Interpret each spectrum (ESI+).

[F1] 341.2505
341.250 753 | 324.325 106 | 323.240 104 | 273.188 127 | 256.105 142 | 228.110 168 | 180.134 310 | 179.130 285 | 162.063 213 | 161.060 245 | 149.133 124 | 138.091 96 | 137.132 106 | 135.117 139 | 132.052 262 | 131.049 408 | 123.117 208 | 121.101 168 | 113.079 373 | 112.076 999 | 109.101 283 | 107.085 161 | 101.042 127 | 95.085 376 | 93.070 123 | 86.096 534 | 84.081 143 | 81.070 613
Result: Mass differences fit H2O to 323.240, C5H8 to 273.188. By mass alone: 149.133 C11H17+, 138.091 C8H12NO+, 137.132 C10H17+, 135.117 C10H15+, 123.117 C9H15+, 121.101 C9H13+, 112.076 C6H10NO+, 109.101 C8H13+, 107.085 C8H11+, 95.085 C7H11+, 93.070 C7H9+, 86.096 C5H12N+, 84.081 C5H10N+, 81.070 C6H9+. Commonly read as 86.096 (leucine or isoleucine immonium), though other structures fit. No confident formula. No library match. It comes off at 5.1 min.

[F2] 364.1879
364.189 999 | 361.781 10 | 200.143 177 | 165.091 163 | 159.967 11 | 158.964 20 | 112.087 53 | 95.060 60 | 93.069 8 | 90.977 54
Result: [M+Na]+ of C21H27NO3; best candidate, uncertain: Pipernonaline, O=C(C=CCCCCC=Cc1ccc2c(c1)OCO2)N1CCCCC1. This ion alone may not settle the call. It comes off at 5.3 min.
Annotated peaks: 93.069 C7H9+; 165.091 C10H13O2+; 200.143 C14H18N+; 364.189 C21H27NNaO3+ precursor

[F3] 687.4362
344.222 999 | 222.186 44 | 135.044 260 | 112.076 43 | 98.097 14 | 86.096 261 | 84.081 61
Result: Tentative composition C42H59N2O6+. This ion alone may not settle the call. It comes off at 5.4 min.
Annotated peaks: 84.081 C5H10N+; 86.096 C5H12N+; 112.076 C6H10NO+; 135.044 C8H7O2+; 222.186 C14H24NO+; 344.222 C21H30NO3+

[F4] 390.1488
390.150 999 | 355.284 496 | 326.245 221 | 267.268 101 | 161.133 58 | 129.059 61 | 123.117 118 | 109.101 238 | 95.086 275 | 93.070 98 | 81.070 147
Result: Likely formula C22H25NO2S ([M+Na]+, ion C22H25NNaO2S+). This ion alone may not settle the call. It comes off at 5.6 min.
Annotated peaks: 81.070 C6H9+; 93.070 C7H9+; 95.086 C7H11+; 109.101 C8H13+; 123.117 C9H15+; 161.133 C12H17+; 390.150 C22H25NNaO2S+ precursor

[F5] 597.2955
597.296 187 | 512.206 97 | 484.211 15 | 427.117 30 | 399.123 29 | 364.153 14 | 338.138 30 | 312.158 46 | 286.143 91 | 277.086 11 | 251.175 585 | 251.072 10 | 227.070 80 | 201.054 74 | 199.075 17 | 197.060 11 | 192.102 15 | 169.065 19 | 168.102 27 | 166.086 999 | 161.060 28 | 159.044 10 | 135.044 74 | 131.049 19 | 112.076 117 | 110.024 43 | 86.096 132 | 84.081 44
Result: Likely formula C36H40N2O6 ([M+H]+, ion C36H41N2O6+). It comes off at 5.7 min.
Annotated peaks: 84.081 C5H10N+; 86.096 C5H12N+; 110.024 C5H4NO2+; 112.076 C6H10NO+; 135.044 C8H7O2+; 166.086 C9H12NO2+; 201.054 C12H9O3+; 227.070 C14H11O3+; 251.175 C14H23N2O2+; 286.143 C17H20NO3+; 312.158 C19H22NO3+; 512.206 C31H30NO6+ (C5H11N lost); 597.296 C36H41N2O6+ precursor
Structure candidates for C36H40N2O6 [M+H]+, most likely first: O=C(C1C(C=CC=Cc2ccc3c(c2)OCO3)C(C=Cc2ccc3c(c2)OCO3)C1C(=O)N1CCCCC1)N1CCCCC1 30%; something else 70%

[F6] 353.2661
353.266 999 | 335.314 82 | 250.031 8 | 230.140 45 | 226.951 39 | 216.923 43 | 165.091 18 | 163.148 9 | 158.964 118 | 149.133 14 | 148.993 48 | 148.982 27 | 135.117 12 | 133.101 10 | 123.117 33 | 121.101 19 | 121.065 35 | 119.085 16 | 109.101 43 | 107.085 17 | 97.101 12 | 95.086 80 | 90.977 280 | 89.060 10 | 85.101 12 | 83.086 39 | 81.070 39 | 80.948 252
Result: Tentative composition C19H38NaO4+. This ion alone may not settle the call. It comes off at 5.7 min.

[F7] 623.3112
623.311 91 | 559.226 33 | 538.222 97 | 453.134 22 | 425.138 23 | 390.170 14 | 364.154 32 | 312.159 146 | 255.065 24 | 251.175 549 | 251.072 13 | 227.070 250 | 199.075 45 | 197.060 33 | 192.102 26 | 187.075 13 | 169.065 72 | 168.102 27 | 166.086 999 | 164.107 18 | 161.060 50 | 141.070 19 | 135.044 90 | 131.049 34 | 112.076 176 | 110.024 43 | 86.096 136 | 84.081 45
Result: [M+H]+ of C38H42N2O6, probably O=C(C1C(C=CC=Cc2ccc3c(c2)OCO3)C(C=CC=Cc2ccc3c(c2)OCO3)C1C(=O)N1CCCCC1)N1CCCCC1. Class: Benzodioxoles. It comes off at 5.9 min.
Annotated peaks: 84.081 C5H10N+ tetrahydropyridinium (piperidine type); 86.096 C5H12N+ (piece *N1CCCCC1); 110.024 C5H4NO2+; 112.076 C6H10NO+ (piece *C(=O)N1CCCCC1); 135.044 C8H7O2+; 161.060 C10H9O2+; 166.086 C9H12NO2+; 169.065 C12H9O+; 199.075 C13H11O2+; 227.070 C14H11O3+; 251.175 C14H23N2O2+; 312.159 C19H22NO3+; 538.222 C33H32NO6+ (C5H11N lost); 623.311 C38H43N2O6+ precursor
Structure candidates for C38H42N2O6 [M+H]+, most likely first: O=C(C1C(C=CC=Cc2ccc3c(c2)OCO3)C(C=CC=Cc2ccc3c(c2)OCO3)C1C(=O)N1CCCCC1)N1CCCCC1 73%; something else 27%

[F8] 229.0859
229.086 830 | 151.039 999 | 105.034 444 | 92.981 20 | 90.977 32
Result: Tentatively oxybenzone, COc1ccc(C(=O)c2ccccc2)c(O)c1 or a related isomer (C14H12O3, [M+H]+). It comes off at 6.2 min.
Annotated peaks: 105.034 C7H5O+; 151.039 C8H7O3+ (C6H6 lost); 229.086 C14H13O3+ precursor
Structure candidates for C14H12O3 [M+H]+, most likely first: oxybenzone, COc1ccc(C(=O)c2ccccc2)c(O)c1 48%; (2-hydroxy-5-methoxyphenyl)-phenylmethanone, COc1ccc(O)c(C(=O)c2ccccc2)c1 7%; (4-hydroxy-3-methoxyphenyl)-phenylmethanone, COc1cc(C(=O)c2ccccc2)ccc1O 6%; something else 39%

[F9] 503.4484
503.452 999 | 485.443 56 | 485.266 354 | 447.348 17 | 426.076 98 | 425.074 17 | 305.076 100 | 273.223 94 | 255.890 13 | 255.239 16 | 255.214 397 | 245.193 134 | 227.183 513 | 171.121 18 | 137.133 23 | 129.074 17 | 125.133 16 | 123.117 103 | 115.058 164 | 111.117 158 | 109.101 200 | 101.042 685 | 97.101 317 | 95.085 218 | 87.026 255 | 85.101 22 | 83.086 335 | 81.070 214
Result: By mass alone: 123.117 C9H15+, 111.117 C8H15+, 109.101 C8H13+, 97.101 C7H13+, 95.085 C7H11+, 83.086 C6H11+, 81.070 C6H9+. Ranked ion formulas (unconfirmed): C30H63O3S+ 0.34. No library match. It comes off at 6.6 min.

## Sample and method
Sample origin: Homo sapiens
Instrument: Q Exactive
Study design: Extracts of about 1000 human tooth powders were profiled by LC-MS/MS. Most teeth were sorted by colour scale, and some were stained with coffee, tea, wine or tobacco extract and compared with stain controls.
Clinical group: no disease reported
Method: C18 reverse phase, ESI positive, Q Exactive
Material: tooth powder
Extract: methanol-water (1:1)
Title: phase2 1000 teeth
Tags: Teeth, Stains
